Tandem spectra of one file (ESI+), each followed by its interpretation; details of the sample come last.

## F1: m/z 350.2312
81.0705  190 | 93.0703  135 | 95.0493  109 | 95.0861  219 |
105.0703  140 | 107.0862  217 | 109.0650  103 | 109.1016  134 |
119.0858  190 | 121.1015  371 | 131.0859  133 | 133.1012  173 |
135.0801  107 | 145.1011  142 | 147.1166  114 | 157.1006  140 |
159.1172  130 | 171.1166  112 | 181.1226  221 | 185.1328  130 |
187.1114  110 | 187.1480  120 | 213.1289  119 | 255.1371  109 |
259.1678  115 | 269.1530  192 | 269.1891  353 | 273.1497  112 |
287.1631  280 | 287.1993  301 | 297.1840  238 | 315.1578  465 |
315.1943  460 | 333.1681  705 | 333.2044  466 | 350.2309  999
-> Mass differences fit H2O + NH3 to 315.1943, C3H9NO2 to 259.1678. Small ions: 159.1172 C12H15+, 131.0859 C10H11+, 119.0858 C9H11+, 109.1016 C8H13+, 109.0650 C7H9O+, 107.0862 C8H11+, 105.0703 C8H9+, 95.0861 C7H11+, 95.0493 C6H7O+, 93.0703 C7H9+, 81.0705 C6H9+. No confident formula. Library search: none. RT = 8.9 min

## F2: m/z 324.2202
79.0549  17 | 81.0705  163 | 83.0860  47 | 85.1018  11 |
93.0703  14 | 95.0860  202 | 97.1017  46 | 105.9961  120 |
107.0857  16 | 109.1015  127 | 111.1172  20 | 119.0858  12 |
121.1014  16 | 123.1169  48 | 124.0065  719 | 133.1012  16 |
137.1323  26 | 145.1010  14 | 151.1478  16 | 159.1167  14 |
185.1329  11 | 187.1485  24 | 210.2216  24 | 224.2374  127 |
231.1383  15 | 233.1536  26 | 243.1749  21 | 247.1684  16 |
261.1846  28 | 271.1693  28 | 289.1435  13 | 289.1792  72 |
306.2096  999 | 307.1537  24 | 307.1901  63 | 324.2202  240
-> Ion C15H34NO4S+, likely [M+H]+ of C15H33NO4S; structure open. Class: Organic sulfonic acids and derivatives. (p = 0.97). RT = 8.9 min.
Peak assignments: 324.2202 = precursor | 224.2374 = C15H30N+ (H4O4S lost) | 124.0065 = C2H6NO3S+ | 123.1169 = C9H15+ | 109.1015 = C8H13+ | 105.9961 = C2H4NO2S+ | 97.1017 = C7H13+ | 95.0860 = C7H11+ | 83.0860 = C6H11+ | 81.0705 = C6H9+
Ranked candidates for C15H33NO4S [M+H]+: CCCCCCCCCCCCC(O)C(N)CS(=O)(=O)O (in silico): 13% | CC(C)CCCCCCCCCC(O)C(N)CS(=O)(=O)O (in silico): 3% | other: 84%

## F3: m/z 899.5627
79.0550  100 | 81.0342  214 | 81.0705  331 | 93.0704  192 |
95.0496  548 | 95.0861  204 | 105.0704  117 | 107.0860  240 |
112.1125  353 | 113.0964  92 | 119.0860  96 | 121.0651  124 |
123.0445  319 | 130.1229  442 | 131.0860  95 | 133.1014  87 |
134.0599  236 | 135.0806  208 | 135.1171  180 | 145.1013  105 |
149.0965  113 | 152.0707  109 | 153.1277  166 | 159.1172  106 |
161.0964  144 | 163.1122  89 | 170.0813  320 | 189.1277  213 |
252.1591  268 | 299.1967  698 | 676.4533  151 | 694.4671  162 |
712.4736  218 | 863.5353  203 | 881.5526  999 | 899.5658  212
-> Tentative composition C50H79N2O12+. (p = 0.61). RT = 9.0 min.
Peak assignments: 899.5658 = precursor | 881.5526 = C50H77N2O11+ (H2O lost) | 694.4671 = C39H66O10+• | 676.4533 = C34H64N2O11+• | 299.1967 = C15H27N2O4+ | 189.1277 = C13H17O+ | 170.0813 = C8H12NO3+ | 163.1122 = C11H15O+ | 161.0964 = C11H13O+ | 159.1172 = C12H15+ | 153.1277 = C10H17O+ | 152.0707 = C8H10NO2+ | 149.0965 = C10H13O+ | 135.1171 = C10H15+ | 135.0806 = C9H11O+ | 134.0599 = C8H8NO+ | 131.0860 = C10H11+ | 130.1229 = C7H16NO+ | 123.0445 = C7H7O2+ | 121.0651 = C8H9O+ | 119.0860 = C9H11+ | 113.0964 = C7H13O+ | 112.1125 = C7H14N+ | 107.0860 = C8H11+ | 105.0704 = C8H9+ | 95.0861 = C7H11+ | 95.0496 = C6H7O+ | 93.0704 = C7H9+ | 81.0705 = C6H9+ | 81.0342 = C5H5O+ | 79.0550 = C6H7+

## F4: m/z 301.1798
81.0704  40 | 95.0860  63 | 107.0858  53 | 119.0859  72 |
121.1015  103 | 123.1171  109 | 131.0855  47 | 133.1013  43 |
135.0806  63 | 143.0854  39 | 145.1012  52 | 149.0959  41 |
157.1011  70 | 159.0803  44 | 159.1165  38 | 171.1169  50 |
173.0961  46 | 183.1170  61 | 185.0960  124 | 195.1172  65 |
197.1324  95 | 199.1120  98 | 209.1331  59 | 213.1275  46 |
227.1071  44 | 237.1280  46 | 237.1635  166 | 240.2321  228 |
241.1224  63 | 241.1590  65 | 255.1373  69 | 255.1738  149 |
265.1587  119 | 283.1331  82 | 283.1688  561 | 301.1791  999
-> Ion formula C19H25O3+; adduct and structure open. (p = 1.00). RT = 9.1 min.
Peak assignments: 301.1791 = precursor | 265.1587 = C19H21O+ (2 H2O lost) | 241.1590 = C17H21O+ (C2H4O2 lost) | 241.1224 = C16H17O2+ (C3H8O lost) | 237.1635 = C18H21+ (CH2O2 + H2O lost) | 237.1280 = C17H17O+ (C2H8O2 lost) | 227.1071 = C15H15O2+ (C4H10O lost) | 213.1275 = C15H17O+ (C4H8O2 lost) | 209.1331 = C16H17+ (C3H8O3 lost) | 199.1120 = C14H15O+ | 197.1324 = C15H17+ | 195.1172 = C15H15+ | 185.0960 = C13H13O+ | 183.1170 = C14H15+ | 173.0961 = C12H13O+ | 171.1169 = C13H15+ | 159.1165 = C12H15+ | 159.0803 = C11H11O+ | 157.1011 = C12H13+ | 149.0959 = C10H13O+ | 143.0854 = C11H11+ | 135.0806 = C9H11O+ | 131.0855 = C10H11+ | 123.1171 = C9H15+ | 119.0859 = C9H11+ | 107.0858 = C8H11+ | 95.0860 = C7H11+ | 81.0704 = C6H9+

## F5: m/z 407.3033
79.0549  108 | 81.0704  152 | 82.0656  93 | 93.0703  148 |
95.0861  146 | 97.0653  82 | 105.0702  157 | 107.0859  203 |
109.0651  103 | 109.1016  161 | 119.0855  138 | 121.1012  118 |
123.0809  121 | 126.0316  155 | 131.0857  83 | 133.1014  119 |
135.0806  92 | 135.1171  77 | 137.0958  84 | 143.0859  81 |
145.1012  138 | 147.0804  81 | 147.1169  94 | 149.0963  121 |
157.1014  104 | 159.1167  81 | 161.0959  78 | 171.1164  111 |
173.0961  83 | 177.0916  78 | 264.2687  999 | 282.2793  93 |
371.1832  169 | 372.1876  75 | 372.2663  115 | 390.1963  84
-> Tentative composition C20H44N2O4P+. This ion alone may not settle the call. (p = 0.54). RT = 9.1 min.
Peak assignments: 372.2663 = C20H39NO3P+ (H2O + NH3 lost) | 282.2793 = C18H36NO+ | 264.2687 = C18H34N+ | 173.0961 = C12H13O+ | 171.1164 = C13H15+ | 161.0959 = C11H13O+ | 159.1167 = C12H15+ | 157.1014 = C12H13+ | 149.0963 = C10H13O+ | 147.1169 = C11H15+ | 147.0804 = C10H11O+ | 143.0859 = C11H11+ | 137.0958 = C9H13O+ | 135.1171 = C10H15+ | 135.0806 = C9H11O+ | 131.0857 = C10H11+ | 126.0316 = C2H9NO3P+ | 123.0809 = C8H11O+ | 119.0855 = C9H11+ | 109.1016 = C8H13+ | 109.0651 = C7H9O+ | 107.0859 = C8H11+ | 105.0702 = C8H9+ | 97.0653 = C6H9O+ | 95.0861 = C7H11+ | 93.0703 = C7H9+ | 82.0656 = C5H8N+ | 81.0704 = C6H9+ | 79.0549 = C6H7+

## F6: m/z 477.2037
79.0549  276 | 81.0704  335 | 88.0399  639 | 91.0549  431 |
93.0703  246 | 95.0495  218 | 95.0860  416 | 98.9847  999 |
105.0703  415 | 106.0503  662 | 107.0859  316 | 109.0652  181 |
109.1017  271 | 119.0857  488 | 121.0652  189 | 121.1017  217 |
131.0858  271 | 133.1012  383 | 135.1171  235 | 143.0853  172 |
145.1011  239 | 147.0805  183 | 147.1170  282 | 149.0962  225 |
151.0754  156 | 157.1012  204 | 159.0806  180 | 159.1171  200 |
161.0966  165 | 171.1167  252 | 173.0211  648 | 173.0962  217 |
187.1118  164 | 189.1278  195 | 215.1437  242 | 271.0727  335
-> Small ions: 173.0962 C12H13O+, 159.1171 C12H15+, 159.0806 C11H11O+, 157.1012 C12H13+, 149.0962 C10H13O+, 147.1170 C11H15+, 147.0805 C10H11O+, 135.1171 C10H15+, 131.0858 C10H11+, 121.0652 C8H9O+, 119.0857 C9H11+, 109.1017 C8H13+, 109.0652 C7H9O+, 107.0859 C8H11+, 106.0503 C3H8NO3+, 105.0703 C8H9+, 95.0860 C7H11+, 95.0495 C6H7O+, 93.0703 C7H9+, 91.0549 C7H7+, 88.0399 C3H6NO2+, 81.0704 C6H9+, 79.0549 C6H7+. Possible markers: 91.0549 (benzyl or tropylium). No confident formula. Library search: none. RT = 8.9 min

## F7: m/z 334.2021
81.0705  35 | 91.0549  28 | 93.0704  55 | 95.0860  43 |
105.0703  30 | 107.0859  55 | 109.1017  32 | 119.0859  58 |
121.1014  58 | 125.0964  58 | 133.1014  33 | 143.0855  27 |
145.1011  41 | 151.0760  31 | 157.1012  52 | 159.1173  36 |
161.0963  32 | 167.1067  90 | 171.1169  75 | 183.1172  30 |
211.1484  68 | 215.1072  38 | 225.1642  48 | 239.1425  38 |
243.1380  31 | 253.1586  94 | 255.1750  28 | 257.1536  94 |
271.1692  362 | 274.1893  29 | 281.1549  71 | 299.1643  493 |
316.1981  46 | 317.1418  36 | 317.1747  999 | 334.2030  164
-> Ion C19H28NO4+, likely [M+NH4]+ of C19H24O4; structure open. RT = 9.1 min

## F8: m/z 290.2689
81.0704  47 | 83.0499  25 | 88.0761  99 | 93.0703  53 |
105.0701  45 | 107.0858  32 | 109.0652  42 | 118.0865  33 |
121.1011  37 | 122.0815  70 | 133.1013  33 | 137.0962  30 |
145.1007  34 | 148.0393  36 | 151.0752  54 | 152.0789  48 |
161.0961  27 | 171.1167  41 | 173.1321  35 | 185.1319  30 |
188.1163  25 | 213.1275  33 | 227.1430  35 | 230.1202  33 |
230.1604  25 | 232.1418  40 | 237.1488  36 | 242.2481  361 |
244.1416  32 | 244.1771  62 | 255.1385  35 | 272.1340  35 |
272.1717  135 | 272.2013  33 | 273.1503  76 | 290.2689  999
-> Tentative composition C16H36NO3+. (p = 0.87). RT = 8.9 min.
Peak assignments: 290.2689 = precursor | 242.2481 = C15H32NO+ (CH4O2 lost) | 137.0962 = C9H13O+ | 122.0815 = C4H12NO3+ | 118.0865 = C5H12NO2+ | 109.0652 = C7H9O+ | 107.0858 = C8H11+ | 105.0701 = C8H9+ | 93.0703 = C7H9+ | 88.0761 = C4H10NO+ | 83.0499 = C5H7O+ | 81.0704 = C6H9+
Ranked candidates for C16H32O3 [M+NH4]+: 16-hydroxypalmitic acid, O=C(O)CCCCCCCCCCCCCCCO: 10% | other: 90%

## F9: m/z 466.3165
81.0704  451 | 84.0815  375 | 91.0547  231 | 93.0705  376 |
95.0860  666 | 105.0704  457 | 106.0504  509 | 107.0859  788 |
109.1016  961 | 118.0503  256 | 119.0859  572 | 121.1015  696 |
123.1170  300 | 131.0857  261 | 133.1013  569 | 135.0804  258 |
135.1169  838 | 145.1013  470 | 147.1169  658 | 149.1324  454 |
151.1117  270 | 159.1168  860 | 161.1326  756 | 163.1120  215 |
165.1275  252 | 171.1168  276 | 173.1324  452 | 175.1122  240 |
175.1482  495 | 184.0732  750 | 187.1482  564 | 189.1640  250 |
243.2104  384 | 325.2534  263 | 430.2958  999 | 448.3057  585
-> Mass differences fit 2 H2O to 430.2958. Small ions: 171.1168 C13H15+, 165.1275 C11H17O+, 163.1120 C11H15O+, 161.1326 C12H17+, 151.1117 C10H15O+, 147.1169 C11H15+, 135.1169 C10H15+, 135.0804 C9H11O+, 131.0857 C10H11+, 123.1170 C9H15+, 119.0859 C9H11+, 118.0503 C4H8NO3+, 109.1016 C8H13+, 107.0859 C8H11+, 106.0504 C3H8NO3+, 105.0704 C8H9+, 95.0860 C7H11+, 93.0705 C7H9+, 91.0547 C7H7+, 84.0815 C5H10N+, 81.0704 C6H9+. Possible markers: 91.0547 (benzyl or tropylium), 84.0815 (lysine or pipecolate immonium). No confident formula. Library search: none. RT = 9.1 min

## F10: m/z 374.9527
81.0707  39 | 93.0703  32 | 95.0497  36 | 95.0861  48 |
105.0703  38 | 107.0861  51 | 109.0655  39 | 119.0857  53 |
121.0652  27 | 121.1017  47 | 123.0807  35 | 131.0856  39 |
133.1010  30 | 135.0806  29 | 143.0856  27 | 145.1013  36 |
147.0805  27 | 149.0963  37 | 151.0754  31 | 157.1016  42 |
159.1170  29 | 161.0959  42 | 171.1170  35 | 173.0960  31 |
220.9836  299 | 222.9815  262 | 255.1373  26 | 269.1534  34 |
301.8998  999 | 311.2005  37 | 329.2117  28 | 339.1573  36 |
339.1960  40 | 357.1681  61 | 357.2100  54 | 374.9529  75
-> Small ions: 119.0857 C9H11+, 107.0861 C8H11+. No confident formula. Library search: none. RT = 9.0 min

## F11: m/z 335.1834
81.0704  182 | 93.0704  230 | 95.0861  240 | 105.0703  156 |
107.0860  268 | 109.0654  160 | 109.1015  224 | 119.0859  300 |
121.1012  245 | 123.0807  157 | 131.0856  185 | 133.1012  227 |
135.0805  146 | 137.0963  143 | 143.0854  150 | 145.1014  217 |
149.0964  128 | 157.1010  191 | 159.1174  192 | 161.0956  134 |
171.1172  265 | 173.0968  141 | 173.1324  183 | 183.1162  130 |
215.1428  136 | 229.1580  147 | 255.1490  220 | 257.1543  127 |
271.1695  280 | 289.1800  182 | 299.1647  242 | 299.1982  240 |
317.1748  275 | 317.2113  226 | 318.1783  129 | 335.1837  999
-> Tentative composition C17H28NaO5+. This ion alone may not settle the call. (p = 0.72). RT = 8.9 min.
Peak assignments: 335.1837 = precursor | 257.1543 = C17H21O2+ (H7NaO3 lost) | 215.1428 = C15H19O+ | 173.1324 = C13H17+ | 173.0968 = C12H13O+ | 171.1172 = C13H15+ | 159.1174 = C12H15+ | 157.1010 = C12H13+ | 149.0964 = C10H13O+ | 143.0854 = C11H11+ | 137.0963 = C9H13O+ | 135.0805 = C9H11O+ | 131.0856 = C10H11+ | 123.0807 = C8H11O+ | 119.0859 = C9H11+ | 109.1015 = C8H13+ | 109.0654 = C7H9O+ | 107.0860 = C8H11+ | 105.0703 = C8H9+ | 95.0861 = C7H11+ | 93.0704 = C7H9+ | 81.0704 = C6H9+

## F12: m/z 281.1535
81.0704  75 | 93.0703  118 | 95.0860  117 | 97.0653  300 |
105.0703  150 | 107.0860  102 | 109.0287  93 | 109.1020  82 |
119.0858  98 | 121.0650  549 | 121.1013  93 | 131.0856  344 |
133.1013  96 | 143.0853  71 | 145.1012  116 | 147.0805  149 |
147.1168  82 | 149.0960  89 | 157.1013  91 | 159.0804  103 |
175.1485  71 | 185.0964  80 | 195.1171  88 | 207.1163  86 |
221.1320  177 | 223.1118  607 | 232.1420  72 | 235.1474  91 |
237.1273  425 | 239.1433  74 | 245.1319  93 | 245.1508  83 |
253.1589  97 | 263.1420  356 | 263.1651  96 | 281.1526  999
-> Mass differences fit CO to 253.1589, C2H2O to 239.1433, C2H4O2 to 221.1320. Small ions: 157.1013 C12H13+, 147.1168 C11H15+, 147.0805 C10H11O+, 131.0856 C10H11+, 121.0650 C8H9O+, 119.0858 C9H11+, 109.1020 C8H13+, 109.0287 C6H5O2+, 107.0860 C8H11+, 105.0703 C8H9+, 97.0653 C6H9O+, 95.0860 C7H11+, 93.0703 C7H9+, 81.0704 C6H9+. No confident formula. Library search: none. RT = 8.9 min

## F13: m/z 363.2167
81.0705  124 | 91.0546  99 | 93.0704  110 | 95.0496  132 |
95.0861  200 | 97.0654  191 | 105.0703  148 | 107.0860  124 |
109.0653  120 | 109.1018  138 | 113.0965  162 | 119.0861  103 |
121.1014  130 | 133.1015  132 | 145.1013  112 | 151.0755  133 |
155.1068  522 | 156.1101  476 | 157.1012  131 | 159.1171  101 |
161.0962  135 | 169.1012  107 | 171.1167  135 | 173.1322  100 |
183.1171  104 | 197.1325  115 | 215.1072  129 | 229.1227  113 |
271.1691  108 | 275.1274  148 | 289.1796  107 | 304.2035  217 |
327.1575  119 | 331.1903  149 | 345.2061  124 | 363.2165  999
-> Ion C21H31O5+, likely [M+H]+ of C21H30O5; structure open. (p = 0.77). RT = 9.1 min.
Peak assignments: 363.2165 = precursor | 345.2061 = C21H29O4+ (H2O lost) | 304.2035 = C19H28O3+• | 271.1691 = C18H23O2+ (C3H8O3 lost) | 229.1227 = C15H17O2+ | 215.1072 = C14H15O2+ | 197.1325 = C15H17+ | 183.1171 = C14H15+ | 173.1322 = C13H17+ | 171.1167 = C13H15+ | 169.1012 = C13H13+ | 161.0962 = C11H13O+ | 159.1171 = C12H15+ | 157.1012 = C12H13+ | 155.1068 = C9H15O2+ | 151.0755 = C9H11O2+ | 119.0861 = C9H11+ | 113.0965 = C7H13O+ | 109.1018 = C8H13+ | 109.0653 = C7H9O+ | 107.0860 = C8H11+ | 105.0703 = C8H9+ | 97.0654 = C6H9O+ | 95.0861 = C7H11+ | 95.0496 = C6H7O+ | 93.0704 = C7H9+ | 91.0546 = C7H7+ | 81.0705 = C6H9+

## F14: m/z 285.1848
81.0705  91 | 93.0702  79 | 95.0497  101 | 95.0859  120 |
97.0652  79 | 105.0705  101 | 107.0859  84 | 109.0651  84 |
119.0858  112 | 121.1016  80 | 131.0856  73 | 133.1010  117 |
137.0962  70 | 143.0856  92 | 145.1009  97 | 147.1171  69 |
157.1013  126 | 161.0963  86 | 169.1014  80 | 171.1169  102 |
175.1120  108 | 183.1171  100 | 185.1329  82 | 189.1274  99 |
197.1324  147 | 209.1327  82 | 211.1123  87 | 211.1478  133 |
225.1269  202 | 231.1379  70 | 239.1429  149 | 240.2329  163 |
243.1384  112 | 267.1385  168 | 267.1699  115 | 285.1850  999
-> Ion formula C19H25O2+; adduct and structure open. (p = 1.00). RT = 9.1 min.
Peak assignments: 285.1850 = precursor | 243.1384 = C16H19O2+ (C3H6 lost) | 239.1429 = C17H19O+ (C2H6O lost) | 231.1379 = C15H19O2+ (C4H6 lost) | 211.1478 = C16H19+ (C3H6O2 lost) | 211.1123 = C15H15O+ (C4H10O lost) | 209.1327 = C16H17+ (C3H8O2 lost) | 197.1324 = C15H17+ (C4H8O2 lost) | 189.1274 = C13H17O+ (C6H8O lost) | 185.1329 = C14H17+ | 183.1171 = C14H15+ | 175.1120 = C12H15O+ | 171.1169 = C13H15+ | 169.1014 = C13H13+ | 161.0963 = C11H13O+ | 157.1013 = C12H13+ | 147.1171 = C11H15+ | 143.0856 = C11H11+ | 137.0962 = C9H13O+ | 131.0856 = C10H11+ | 119.0858 = C9H11+ | 109.0651 = C7H9O+ | 107.0859 = C8H11+ | 105.0705 = C8H9+ | 97.0652 = C6H9O+ | 95.0859 = C7H11+ | 95.0497 = C6H7O+ | 93.0702 = C7H9+ | 81.0705 = C6H9+

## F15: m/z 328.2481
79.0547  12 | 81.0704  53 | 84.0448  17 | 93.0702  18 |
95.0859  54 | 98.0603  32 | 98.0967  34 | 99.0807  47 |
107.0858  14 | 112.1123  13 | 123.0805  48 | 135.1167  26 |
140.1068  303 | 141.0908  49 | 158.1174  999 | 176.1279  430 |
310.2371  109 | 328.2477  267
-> [M+H]+ of C18H33NO4; probably CC(C)CC1NC(=O)CCCCCCCC(C)OC(=O)CC1O or a near isomer. (p = 0.77). RT = 8.9 min.
Peak assignments: 328.2477 = precursor | 176.1279 = C8H18NO3+ | 158.1174 = C8H16NO2+ | 141.0908 = C8H13O2+ | 140.1068 = C8H14NO+ | 123.0805 = C8H11O+ | 99.0807 = C6H11O+ | 95.0859 = C7H11+ | 81.0704 = C6H9+
Ranked candidates for C18H33NO4 [M+H]+: CC(C)CC1NC(=O)CCCCCCCC(C)OC(=O)CC1O: 32% | other: 68%

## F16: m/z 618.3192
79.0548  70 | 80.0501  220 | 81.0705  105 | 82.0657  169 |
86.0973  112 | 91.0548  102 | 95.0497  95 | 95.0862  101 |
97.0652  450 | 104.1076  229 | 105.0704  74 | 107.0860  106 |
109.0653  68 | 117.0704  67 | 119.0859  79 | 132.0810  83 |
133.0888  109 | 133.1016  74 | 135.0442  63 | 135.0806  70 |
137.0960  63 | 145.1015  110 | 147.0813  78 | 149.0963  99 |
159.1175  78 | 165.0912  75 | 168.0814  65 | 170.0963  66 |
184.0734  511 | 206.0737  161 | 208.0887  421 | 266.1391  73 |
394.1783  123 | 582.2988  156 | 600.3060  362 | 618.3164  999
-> Mass differences fit 2 H2O to 582.2988. Tentative formulas, best first: C33H49NO8P+ (score 0.76, explains 89%). If right, neutral C33H48NO8P, [M+H]+. Under C33H49NO8P+: peaks explained: 582.2988 C33H45NO6P+, 394.1783 C20H29NO5P+, 266.1391 C14H20NO4+, 184.0734 C5H15NO4P+, 170.0963 C12H12N+, 168.0814 C12H10N+, 165.0912 C10H13O2+, 159.1175 C12H15+, 149.0963 C10H13O+, 147.0813 C10H11O+, 137.0960 C9H13O+, 135.0806 C9H11O+, 135.0442 C8H7O2+, 132.0810 C9H10N+, 119.0859 C9H11+, 117.0704 C9H9+, 109.0653 C7H9O+, 107.0860 C8H11+, 105.0704 C8H9+, 104.1076 C5H14NO+, 97.0652 C6H9O+, 95.0862 C7H11+, 95.0497 C6H7O+, 91.0548 C7H7+, 86.0973 C5H12N+, 82.0657 C5H8N+, 81.0705 C6H9+, 80.0501 C5H6N+, 79.0548 C6H7+. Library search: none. RT = 9.1 min

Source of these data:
Source given for the study: environmental samples
Mass spectrometer: Q Exactive
Study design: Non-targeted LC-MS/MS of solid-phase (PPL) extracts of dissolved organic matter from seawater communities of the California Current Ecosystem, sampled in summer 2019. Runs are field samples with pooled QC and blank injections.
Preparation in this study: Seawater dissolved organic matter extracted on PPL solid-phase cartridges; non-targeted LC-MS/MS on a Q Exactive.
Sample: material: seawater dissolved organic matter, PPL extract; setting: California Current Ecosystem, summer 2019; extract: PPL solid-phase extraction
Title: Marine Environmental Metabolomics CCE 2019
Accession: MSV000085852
